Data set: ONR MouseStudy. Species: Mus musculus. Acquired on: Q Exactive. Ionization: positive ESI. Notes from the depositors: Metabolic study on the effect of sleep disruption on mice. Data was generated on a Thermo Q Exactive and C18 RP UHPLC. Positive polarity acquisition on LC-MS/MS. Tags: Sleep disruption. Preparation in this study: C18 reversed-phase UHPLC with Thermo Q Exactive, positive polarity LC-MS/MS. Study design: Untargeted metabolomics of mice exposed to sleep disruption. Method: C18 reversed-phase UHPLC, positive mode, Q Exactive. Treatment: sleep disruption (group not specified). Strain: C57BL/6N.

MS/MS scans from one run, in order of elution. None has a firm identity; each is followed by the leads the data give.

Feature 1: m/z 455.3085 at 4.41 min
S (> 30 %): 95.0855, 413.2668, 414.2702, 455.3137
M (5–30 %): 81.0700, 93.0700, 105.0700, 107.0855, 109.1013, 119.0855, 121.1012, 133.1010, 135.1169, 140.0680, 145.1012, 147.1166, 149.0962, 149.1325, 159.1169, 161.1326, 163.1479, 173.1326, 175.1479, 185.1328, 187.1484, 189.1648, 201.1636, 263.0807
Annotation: By mass alone: 159.1169 C12H15+, 119.0855 C9H11+, 109.1013 C8H13+, 95.0855 C7H11+, 81.0700 C6H9+. No formula scored well. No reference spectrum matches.

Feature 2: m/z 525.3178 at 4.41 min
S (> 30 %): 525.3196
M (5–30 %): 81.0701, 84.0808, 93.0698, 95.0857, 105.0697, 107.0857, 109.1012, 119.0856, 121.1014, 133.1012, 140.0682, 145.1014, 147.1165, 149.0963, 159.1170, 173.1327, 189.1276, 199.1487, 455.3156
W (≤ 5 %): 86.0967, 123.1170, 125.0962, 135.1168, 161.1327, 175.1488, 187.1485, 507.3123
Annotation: By mass alone: 149.0963 C10H13O+, 109.1012 C8H13+, 95.0857 C7H11+, 93.0698 C7H9+, 81.0701 C6H9+. No formula scored well. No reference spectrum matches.

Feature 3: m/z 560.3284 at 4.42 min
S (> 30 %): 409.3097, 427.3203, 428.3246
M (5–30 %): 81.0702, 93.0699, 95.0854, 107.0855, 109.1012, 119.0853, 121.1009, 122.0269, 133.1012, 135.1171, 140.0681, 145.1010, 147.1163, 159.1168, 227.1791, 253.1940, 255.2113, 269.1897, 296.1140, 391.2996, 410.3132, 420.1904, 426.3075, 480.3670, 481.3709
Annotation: Ion formula probably C28H50NO8S+.

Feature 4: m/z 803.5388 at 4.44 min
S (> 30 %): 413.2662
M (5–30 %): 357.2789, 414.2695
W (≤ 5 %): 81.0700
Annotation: Ion formula probably C48H76NaO8+. This scan alone may not settle the call.

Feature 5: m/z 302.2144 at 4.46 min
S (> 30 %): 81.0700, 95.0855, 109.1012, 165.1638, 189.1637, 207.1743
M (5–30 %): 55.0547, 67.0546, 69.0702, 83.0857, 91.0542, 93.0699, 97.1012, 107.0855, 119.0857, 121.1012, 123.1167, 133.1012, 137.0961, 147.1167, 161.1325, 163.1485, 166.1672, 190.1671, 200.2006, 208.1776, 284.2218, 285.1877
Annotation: Losses from the precursor: NH3 to 285.1877. Ion formula probably C16H32NO2S+.

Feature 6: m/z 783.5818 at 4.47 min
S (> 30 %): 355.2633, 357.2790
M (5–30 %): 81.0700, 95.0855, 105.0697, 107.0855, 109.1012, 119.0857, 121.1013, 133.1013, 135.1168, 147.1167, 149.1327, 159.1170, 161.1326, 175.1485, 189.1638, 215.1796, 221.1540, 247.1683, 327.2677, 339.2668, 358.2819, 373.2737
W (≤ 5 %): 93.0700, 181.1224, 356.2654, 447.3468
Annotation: Assigned ions: 357.2790 C24H37O2+, 355.2633 C24H35O2+, 81.0700 C6H9+. Ion formula probably C48H79O8+.
Chance of each structure for C48H78O8 [M+H]+: CC(CCC(=O)O)C1CCC2C3C(O)CC4CC(OC(=O)CCC(C)C5CCC6C7C(O)CC8CC(O)CCC8(C)C7CC(O)C56C)CCC4(C)C3CCC12C 0.08; CC(CCC(=O)OC1CCC2(C)C(C1)CC(O)C1C2CC(O)C2(C)C(C(C)CCC(=O)O)CCC12)C1CCC2C3CCC4CC(O)CCC4(C)C3CC(O)C12C 0.03; none of these 0.89

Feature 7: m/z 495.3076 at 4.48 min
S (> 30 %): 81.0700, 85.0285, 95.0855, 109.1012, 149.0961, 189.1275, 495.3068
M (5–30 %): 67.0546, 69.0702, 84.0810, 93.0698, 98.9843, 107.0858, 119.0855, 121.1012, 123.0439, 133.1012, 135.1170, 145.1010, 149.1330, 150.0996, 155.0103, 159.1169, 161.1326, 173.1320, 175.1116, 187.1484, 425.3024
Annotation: By mass alone: 149.0961 C10H13O+, 109.1012 C8H13+, 95.0855 C7H11+, 85.0285 C4H5O2+, 81.0700 C6H9+. Ranked ion formulas (unconfirmed): C26H43N2O7+ (score 0.11, explains 95%). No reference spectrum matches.

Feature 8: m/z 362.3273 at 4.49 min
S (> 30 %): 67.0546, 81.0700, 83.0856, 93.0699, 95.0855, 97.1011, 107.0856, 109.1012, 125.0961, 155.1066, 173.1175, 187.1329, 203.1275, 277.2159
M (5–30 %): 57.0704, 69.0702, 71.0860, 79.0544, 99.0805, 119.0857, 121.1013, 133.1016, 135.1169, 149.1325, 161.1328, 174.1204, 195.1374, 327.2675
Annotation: By mass alone: 125.0961 C8H13O+, 109.1012 C8H13+, 97.1011 C7H13+, 81.0700 C6H9+, 67.0546 C5H7+. Ranked ion formulas (unconfirmed): C20H44NO4+ (score 0.37, explains 90%). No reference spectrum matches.

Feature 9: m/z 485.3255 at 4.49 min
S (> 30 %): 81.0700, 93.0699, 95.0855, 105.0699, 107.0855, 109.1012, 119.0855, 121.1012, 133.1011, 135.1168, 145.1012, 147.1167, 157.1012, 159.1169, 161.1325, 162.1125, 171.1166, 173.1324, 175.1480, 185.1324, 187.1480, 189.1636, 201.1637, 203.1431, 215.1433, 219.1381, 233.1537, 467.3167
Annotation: Losses from the precursor: H2O to 467.3167. The ion is C30H45O5+.

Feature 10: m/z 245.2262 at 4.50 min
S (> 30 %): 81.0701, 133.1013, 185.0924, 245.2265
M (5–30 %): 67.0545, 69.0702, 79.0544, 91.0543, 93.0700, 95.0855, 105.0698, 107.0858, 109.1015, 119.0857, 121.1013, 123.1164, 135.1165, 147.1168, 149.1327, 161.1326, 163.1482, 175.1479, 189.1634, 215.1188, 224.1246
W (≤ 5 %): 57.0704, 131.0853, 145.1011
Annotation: Losses from the precursor: C4H8 to 189.1634. The ion is C18H29+.
Chance of each structure for C18H30O [M+H-H2O]+: octadeca-7,9,12,15-tetraen-6-ol, CCC=CCC=CCC=CC=CC(O)CCCCC 0.44; octadeca-3,6,10,12-tetraen-9-ol, CCC=CCC=CCC(O)C=CC=CCCCCC 0.06; octadeca-4,6,9,12-tetraen-3-ol, CCCCCC=CCC=CCC=CC=CC(O)CC 0.04; none of these 0.46

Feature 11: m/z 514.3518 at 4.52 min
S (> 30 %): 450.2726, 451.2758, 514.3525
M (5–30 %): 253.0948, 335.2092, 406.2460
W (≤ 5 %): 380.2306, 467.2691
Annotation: Ion formula probably C31H48NO5+. This scan alone may not settle the call.

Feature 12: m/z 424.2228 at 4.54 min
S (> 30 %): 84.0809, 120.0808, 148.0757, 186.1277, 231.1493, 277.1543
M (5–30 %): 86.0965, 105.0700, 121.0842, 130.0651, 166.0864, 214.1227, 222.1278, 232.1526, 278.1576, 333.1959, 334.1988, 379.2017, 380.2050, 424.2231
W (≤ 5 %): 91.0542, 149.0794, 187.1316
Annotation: Losses from the precursor: CH3NO to 379.2017. Fragment formulas: 231.1493 C14H19N2O+, 120.0808 C8H10N+. C24H30N3O4+; most likely C24H29N3O4 as [M+H]+. No structure assigned.

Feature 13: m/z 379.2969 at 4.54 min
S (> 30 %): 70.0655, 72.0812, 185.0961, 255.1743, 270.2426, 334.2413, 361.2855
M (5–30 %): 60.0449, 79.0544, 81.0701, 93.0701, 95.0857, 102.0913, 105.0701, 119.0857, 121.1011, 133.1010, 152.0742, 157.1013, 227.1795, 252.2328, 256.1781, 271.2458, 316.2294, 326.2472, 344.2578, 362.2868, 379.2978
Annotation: Losses from the precursor: H2O to 361.2855. C22H39N2O3+; most likely C22H38N2O3 as [M+H]+. No structure assigned.

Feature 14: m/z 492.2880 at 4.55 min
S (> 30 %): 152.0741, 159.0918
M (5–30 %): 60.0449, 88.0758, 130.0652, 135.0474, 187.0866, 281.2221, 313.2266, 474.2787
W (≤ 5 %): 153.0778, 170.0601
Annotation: Peaks explained: 159.0918 C10H11N2+, 152.0741 C5H14NO2S+, 60.0449 C2H6NO+. Ion formula probably C26H42N3O4S+.
Chance of each structure for C26H41N3O4S [M+H]+: CCCCCCCCCC(=O)NC(Cc1c[nH]c2ccccc12)C(=O)NC(CO)CCS(C)=O (in silico) 0.17; none of these 0.83

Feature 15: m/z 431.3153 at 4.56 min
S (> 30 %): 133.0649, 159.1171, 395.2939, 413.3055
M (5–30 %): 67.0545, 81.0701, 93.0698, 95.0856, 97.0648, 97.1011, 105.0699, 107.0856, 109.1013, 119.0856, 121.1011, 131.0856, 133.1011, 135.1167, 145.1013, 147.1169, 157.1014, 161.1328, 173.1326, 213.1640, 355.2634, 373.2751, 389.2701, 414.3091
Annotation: Losses from the precursor: H2O to 413.3055, 2 H2O to 395.2939, C3H6 to 389.2701. [M+H-2H2O]+ of C27H46O6; a weak lead is CC(CCC(=O)OCCCO)C1CCC2C3C(O)C(O)C4CC(O)CCC4(C)C3CCC12C or something close to it. Class: Steroids and steroid derivatives.
Chance of each structure for C27H46O6 [M+H-2H2O]+: CC(CCC(=O)OCCCO)C1CCC2C3C(O)C(O)C4CC(O)CCC4(C)C3CCC12C 0.13; none of these 0.87

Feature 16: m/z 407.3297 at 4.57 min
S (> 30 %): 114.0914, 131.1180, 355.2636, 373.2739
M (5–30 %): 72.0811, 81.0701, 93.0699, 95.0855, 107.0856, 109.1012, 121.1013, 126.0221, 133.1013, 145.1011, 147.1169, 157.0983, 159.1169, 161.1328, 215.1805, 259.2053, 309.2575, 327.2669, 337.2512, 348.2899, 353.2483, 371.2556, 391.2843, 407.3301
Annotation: Ion formula probably C29H43O+. Another ion of the same compound would help confirm this. Some main peaks are unassigned, so the spectrum may be mixed.

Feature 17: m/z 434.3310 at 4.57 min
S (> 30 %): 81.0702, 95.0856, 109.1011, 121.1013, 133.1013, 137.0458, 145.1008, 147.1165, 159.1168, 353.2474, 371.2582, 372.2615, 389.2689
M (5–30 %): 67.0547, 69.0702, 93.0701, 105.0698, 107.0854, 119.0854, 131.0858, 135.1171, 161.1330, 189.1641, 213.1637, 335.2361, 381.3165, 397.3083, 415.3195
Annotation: By mass alone: 159.1168 C12H15+, 137.0458 C5H5N4O+, 109.1011 C8H13+, 95.0856 C7H11+, 81.0702 C6H9+. No formula scored well. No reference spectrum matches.

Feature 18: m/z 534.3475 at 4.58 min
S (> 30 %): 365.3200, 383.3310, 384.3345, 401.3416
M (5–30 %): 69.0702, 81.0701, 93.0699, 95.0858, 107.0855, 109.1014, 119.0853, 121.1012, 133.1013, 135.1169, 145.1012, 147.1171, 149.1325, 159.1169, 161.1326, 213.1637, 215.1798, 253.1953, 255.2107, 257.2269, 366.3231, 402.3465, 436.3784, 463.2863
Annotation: Ion formula probably C27H52NO7S+.

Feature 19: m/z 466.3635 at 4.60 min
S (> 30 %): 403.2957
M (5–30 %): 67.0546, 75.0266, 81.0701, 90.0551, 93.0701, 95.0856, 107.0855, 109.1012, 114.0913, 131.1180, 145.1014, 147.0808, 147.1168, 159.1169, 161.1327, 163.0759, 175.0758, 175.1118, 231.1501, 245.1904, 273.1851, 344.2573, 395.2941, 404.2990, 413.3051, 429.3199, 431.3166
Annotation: By mass alone: 131.1180 C6H15N2O+, 114.0913 C6H12NO+, 109.1012 C8H13+, 95.0856 C7H11+, 81.0701 C6H9+. Ranked ion formulas (unconfirmed): C26H48N3O4+ (score 0.26, explains 80%). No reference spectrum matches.
